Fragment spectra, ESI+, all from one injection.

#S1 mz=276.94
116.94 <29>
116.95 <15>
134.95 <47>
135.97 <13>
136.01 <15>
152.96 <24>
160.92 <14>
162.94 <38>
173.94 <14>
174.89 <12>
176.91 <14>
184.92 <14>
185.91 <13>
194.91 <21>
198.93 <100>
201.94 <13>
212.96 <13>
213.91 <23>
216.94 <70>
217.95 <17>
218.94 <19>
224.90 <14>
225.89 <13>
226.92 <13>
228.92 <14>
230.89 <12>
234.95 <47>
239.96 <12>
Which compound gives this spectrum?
Reads as inorganic or metal-containing ion. Eluted at 1.1 min.

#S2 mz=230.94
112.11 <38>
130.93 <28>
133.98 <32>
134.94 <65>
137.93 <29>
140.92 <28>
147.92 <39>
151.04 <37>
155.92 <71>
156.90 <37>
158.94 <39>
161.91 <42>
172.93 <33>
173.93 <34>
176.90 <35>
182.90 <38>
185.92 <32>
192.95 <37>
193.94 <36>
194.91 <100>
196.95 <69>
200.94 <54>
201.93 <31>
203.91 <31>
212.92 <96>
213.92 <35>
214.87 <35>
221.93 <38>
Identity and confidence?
Reads as inorganic or metal-containing ion. Eluted at 1.2 min.

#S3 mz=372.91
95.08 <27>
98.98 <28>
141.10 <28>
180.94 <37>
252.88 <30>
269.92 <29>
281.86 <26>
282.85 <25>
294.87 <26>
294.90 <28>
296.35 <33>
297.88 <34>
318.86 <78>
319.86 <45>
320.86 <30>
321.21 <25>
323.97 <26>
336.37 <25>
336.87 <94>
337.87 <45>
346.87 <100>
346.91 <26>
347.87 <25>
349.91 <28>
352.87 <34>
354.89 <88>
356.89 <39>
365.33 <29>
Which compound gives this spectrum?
Reads as inorganic or metal-containing ion. Eluted at 1.2 min.

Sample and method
Listed for the study as a whole: Acropora yongei, Pocillopora damicornis, Bryopsis, Halimeda
MS platform: maXis
Method: maXis instrument
Project: coral-algae laboratory interaction experiments
Tags: coral, algae
